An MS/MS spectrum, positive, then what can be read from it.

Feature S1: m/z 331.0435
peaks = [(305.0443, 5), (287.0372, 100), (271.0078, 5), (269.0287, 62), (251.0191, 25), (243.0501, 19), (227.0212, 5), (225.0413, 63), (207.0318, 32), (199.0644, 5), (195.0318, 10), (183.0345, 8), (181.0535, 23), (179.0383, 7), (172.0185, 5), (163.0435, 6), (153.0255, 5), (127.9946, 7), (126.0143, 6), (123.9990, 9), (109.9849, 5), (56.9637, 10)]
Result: Likely calcium adduct ion: CaC10H15N2O8+. This scan alone may not settle the call. Confidence 0.73. It comes off at 0.3 min.

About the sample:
Run type: pooled QC
Data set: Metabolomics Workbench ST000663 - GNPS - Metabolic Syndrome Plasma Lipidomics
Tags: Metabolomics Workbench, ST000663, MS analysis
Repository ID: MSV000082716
